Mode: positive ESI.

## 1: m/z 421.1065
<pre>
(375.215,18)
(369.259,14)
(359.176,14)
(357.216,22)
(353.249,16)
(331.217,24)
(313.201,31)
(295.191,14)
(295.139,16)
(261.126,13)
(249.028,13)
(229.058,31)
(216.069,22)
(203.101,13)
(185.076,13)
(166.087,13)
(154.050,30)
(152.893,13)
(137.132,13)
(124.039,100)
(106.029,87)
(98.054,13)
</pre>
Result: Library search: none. Formula candidates: C19H21N2O7S+ 0.26. Low-mass fragments fit 154.050 C7H8NO3+, 137.132 C10H17+. RT = 5.9 min

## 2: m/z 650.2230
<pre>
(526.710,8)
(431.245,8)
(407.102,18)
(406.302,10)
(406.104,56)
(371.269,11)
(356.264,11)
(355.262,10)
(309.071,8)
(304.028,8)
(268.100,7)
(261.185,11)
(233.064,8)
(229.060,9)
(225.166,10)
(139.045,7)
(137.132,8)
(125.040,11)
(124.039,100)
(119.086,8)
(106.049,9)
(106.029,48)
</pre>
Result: Tentative composition C34H36NO12+. Estimated probability 0.67. RT = 6.3 min.
Fragment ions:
406.104 C23H18O7+•
304.028 C10H10NO10+
261.185 C17H25O2+
233.064 C9H13O7+
137.132 C10H17+
124.039 C6H6NO2+
119.086 C9H11+
106.049 C3H8NO3+
106.029 C6H4NO+
Structure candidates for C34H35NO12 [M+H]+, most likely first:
CC12CC3OC(=O)C1COC14OC5(C2C1=O)C(O)(CCC1C4CC(O)C2(OC(=O)c4cccnc4)CC=CC(=O)C12C)C(=O)OC35C 0.22
something else 0.78

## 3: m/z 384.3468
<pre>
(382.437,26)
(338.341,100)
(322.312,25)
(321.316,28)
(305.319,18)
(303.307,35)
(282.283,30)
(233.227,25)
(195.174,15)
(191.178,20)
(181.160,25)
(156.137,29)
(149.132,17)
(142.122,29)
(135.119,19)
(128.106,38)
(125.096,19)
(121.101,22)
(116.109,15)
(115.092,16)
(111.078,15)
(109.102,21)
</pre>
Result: Composition C23H46NO3+; not identified further. RT = 12.6 min

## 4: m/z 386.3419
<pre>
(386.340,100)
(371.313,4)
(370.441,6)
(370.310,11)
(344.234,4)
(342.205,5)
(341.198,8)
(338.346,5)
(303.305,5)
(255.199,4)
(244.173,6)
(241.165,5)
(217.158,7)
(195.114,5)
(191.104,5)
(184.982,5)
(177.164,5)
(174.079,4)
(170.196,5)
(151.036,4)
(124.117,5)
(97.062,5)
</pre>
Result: Tentative composition C26H44NO+. RT = 14.7 min

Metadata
Listed for the study as a whole: Homo sapiens, Rattus norvegicus
Mass spectrometer: maXis
Preparation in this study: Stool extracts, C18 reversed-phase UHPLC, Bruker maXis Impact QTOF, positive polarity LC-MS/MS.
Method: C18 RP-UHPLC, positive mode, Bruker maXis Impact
Material: stool
Study: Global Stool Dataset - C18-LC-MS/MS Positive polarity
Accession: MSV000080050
